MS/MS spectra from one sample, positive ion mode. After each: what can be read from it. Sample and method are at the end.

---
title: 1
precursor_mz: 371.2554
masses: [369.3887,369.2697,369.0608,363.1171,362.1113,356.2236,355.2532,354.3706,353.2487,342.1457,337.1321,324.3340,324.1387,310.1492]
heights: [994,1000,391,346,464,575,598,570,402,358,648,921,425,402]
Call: Formula: undetermined. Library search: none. Elutes at 24.5 min.

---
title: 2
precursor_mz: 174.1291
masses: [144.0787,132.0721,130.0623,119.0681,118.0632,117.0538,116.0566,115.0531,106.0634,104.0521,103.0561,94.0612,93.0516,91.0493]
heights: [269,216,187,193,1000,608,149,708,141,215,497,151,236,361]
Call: Formula: undetermined. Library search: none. Elutes at 24.8 min.

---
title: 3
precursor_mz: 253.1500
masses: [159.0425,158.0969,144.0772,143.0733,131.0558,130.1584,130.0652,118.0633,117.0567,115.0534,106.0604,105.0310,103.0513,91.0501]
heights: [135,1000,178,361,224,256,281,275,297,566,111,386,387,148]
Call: Fragments with one fitting formula: 130.1584 C8H20N+. Formula: undetermined. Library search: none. Elutes at 24.3 min.

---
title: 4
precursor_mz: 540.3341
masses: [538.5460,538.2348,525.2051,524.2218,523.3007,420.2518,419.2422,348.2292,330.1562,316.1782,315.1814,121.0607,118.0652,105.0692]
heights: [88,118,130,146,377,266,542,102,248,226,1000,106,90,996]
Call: Mass differences fit NH3 to 523.3007. Fragments with one fitting formula: 118.0652 C8H8N+, 105.0692 C8H9+. Formula: undetermined. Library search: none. Elutes at 24.5 min.

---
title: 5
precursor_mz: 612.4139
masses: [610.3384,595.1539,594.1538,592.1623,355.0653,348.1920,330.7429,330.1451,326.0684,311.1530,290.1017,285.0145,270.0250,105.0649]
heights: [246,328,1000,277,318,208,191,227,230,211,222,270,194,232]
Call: Fragments with one fitting formula: 105.0649 C3H9N2O2+. Formula: undetermined. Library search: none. Elutes at 24.4 min.

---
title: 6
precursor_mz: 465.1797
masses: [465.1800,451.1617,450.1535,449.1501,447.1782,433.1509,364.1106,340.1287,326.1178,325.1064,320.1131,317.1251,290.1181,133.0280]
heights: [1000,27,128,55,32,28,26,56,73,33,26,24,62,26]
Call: Mass differences fit CH4O to 433.1509. Formula: undetermined. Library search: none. Elutes at 24.7 min.

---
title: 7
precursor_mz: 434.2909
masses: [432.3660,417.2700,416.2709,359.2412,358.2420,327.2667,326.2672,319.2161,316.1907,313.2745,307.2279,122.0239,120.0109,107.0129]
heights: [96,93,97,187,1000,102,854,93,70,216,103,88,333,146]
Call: Fragment formulas: 327.2667 C23H35O+, 326.2672 C19H36NO3+, 122.0239 C6H4NO2+. Ion formula C25H40NO5+; adduct and structure open. Elutes at 24.8 min.

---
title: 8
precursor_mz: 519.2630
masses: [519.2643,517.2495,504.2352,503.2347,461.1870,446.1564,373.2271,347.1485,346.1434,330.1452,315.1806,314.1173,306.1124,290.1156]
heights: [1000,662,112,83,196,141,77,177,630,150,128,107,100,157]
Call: Formula candidates: C34H35N2O3+ 0.11. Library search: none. Elutes at 24.4 min.

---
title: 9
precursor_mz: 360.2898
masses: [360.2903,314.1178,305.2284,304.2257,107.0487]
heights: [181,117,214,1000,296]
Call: Mass differences fit C4H8 to 304.2257. Formula candidates: C23H38NO2+ 0.48. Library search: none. Elutes at 24.6 min.

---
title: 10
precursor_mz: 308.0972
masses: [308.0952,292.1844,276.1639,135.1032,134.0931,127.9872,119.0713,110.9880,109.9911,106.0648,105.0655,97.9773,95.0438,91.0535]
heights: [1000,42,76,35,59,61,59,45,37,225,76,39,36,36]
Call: Fragments with one fitting formula: 106.0648 C7H8N+, 91.0535 C7H7+. Often a marker: 91.0535 (benzyl or tropylium); isomers are possible. Formula: undetermined. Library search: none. Elutes at 24.7 min.

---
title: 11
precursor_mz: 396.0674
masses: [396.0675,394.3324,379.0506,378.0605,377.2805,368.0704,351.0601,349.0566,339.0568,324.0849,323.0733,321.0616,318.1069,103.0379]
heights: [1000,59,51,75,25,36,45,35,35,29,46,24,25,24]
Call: Mass differences fit CO to 368.0704. Fragments with one fitting formula: 103.0379 C4H7O3+. Formula: undetermined. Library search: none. Elutes at 25.2 min.

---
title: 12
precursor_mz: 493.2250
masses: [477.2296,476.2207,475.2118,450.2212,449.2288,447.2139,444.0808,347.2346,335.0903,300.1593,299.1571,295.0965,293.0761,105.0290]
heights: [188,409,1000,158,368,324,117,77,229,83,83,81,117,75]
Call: Mass differences fit H2O to 475.2118, CH2O2 to 447.2139. Best ion formula, uncertain: C29H33O7+. Elutes at 24.8 min.

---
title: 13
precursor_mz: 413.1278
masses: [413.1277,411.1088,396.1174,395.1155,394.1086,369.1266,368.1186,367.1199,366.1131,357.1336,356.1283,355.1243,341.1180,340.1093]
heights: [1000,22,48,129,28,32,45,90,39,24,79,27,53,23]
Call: Mass differences fit H2O to 395.1155, CH2O2 to 367.1199. Best ion formula, uncertain: C28H17N2O2+. Elutes at 24.6 min.

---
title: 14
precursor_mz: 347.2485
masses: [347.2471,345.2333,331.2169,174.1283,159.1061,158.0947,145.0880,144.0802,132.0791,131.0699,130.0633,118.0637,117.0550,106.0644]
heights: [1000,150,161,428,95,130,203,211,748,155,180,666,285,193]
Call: The ion at 174.1283 would be the monomer if this is a proton-bound dimer. Fragments with one fitting formula: 144.0802 C10H10N+, 131.0699 C6H11O3+, 117.0550 C5H9O3+, 106.0644 C7H8N+. Formula: undetermined. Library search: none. Elutes at 24.9 min.

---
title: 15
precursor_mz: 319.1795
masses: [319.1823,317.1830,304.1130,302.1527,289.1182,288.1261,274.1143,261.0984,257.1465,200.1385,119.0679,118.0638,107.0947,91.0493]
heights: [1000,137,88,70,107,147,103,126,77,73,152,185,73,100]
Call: Fragments with one fitting formula: 118.0638 C8H8N+. Formula: undetermined. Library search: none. Elutes at 24.5 min.

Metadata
Organism: Bacteria (unidentified marine isolate)
MS platform: micrOTOF-Q II
Sample: material: bacterial culture extract; extract: ethyl acetate; setting: cnidarian-associated; method: C18 reverse phase, ESI positive, micrOTOF-Q II; insecticidal activity class: C; medium: A1 liquid medium
Data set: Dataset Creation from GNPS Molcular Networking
